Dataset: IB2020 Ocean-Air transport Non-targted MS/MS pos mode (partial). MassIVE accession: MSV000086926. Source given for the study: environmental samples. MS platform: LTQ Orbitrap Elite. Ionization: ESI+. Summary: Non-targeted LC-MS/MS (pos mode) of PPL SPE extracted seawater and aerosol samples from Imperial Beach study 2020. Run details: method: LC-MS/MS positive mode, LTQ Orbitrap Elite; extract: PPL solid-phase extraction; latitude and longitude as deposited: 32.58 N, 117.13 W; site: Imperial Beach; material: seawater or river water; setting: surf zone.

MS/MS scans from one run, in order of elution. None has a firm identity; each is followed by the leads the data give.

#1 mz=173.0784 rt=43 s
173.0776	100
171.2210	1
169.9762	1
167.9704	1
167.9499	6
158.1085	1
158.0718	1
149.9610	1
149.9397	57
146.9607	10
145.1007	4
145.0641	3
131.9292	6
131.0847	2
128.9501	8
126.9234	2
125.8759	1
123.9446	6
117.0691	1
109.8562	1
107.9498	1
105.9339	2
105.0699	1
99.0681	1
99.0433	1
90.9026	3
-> Ion formula probably C6H14NaO4+.

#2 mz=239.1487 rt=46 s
239.1460	34	C10H23O6+ precursor
221.1538	4
221.1172	8
221.0957	4
216.0426	3
211.1108	4
207.1010	4
197.1161	3
197.0956	3
195.1218	6	C8H19O5+ (loss of C2H4O)
193.1215	5
193.0857	6
179.1067	7
179.0699	7
177.1124	5
165.0907	6
161.0952	4
151.1093	4
151.0968	9	C6H15O4+ (loss of C4H8O2)
151.0742	4	C9H11O2+ (loss of CH12O4)
151.0076	2
133.0853	70	C6H13O3+ (loss of C4H10O3)
132.1097	2
109.1006	2
107.0703	13	C4H11O3+ (loss of C6H12O3)
89.0592	100	C4H9O2+ (loss of C6H14O4)
84.9018	2
50.0651	2
-> C10H23O6+; most likely C10H22O6 as [M+H]+. No structure assigned. A better scan would help confirm this. (p = 0.86).
Structure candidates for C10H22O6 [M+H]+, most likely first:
  pentaethylene glycol, OCCOCCOCCOCCOCCO 35%
  none of these 65%

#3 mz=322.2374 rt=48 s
314.0824	8
305.1135	6
304.1753	65
304.1255	7
304.0872	6
296.0696	20
278.1584	13
278.0597	10
262.8083	3
260.1669	5
209.1657	5
201.9112	3
191.8633	3
162.1118	100	C7H16NO3+ (loss of C12H16)
160.0963	14	C7H14NO3+ (loss of C12H18)
148.1562	3
146.0813	8	C6H12NO3+ (loss of C13H20)
144.1022	6	C7H14NO2+ (loss of C12H18O)
132.1014	6	C6H14NO2+ (loss of C13H18O)
132.0657	11	C5H10NO3+ (loss of C14H22)
128.0699	3
121.1250	4
120.9682	4
110.0597	3
109.8877	3
104.1065	12	C5H14NO+
87.0944	3
85.0916	4
-> Ion formula probably C19H32NO3+. A better scan would help confirm this. (p = 0.85)

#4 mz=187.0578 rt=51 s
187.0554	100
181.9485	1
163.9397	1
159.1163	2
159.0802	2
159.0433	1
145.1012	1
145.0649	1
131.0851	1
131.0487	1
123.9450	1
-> Reads as inorganic or metal-containing ion. A better scan would help confirm this. (p = 0.78)

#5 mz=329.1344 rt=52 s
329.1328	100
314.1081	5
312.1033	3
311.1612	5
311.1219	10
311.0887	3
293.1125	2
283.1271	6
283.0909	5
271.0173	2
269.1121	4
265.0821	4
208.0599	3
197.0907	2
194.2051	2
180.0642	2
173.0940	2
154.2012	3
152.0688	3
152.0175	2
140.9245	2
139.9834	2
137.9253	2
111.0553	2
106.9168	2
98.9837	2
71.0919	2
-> Ion formula probably C14H21N2O7+. Another ion of the same compound would help confirm this.

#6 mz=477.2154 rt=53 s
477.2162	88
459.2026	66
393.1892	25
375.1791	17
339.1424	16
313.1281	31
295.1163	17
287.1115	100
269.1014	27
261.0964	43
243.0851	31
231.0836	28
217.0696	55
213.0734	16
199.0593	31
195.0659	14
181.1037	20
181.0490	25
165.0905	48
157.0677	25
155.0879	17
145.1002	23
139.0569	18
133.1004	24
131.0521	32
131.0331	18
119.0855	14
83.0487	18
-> Tentative formulas, best first: C22H37O9S+ 0.11. Neutral losses: H2O to 459.2026. Low-mass fragments fit 165.0905 C10H13O2+, 145.1002 C11H13+, 133.1004 C10H13+, 131.0331 C5H7O4+, 83.0487 C5H7O+.

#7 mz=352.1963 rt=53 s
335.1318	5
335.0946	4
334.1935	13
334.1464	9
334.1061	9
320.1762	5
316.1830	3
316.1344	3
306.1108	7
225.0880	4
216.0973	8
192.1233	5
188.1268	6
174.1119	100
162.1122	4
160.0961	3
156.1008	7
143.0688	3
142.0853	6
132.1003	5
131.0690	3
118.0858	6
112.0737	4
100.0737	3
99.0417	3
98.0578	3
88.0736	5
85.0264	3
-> Tentative formulas, best first: C15H30NO8+ 0.38. Low-mass fragments fit 174.1119 C8H16NO3+, 156.1008 C8H14NO2+, 142.0853 C7H12NO2+, 118.0858 C5H12NO2+.

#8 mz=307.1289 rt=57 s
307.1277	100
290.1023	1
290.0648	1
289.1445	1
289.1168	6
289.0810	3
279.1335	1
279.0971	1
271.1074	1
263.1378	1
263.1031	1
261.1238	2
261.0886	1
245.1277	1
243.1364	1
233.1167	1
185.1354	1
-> Composition C15H19N2O5+; not identified further.
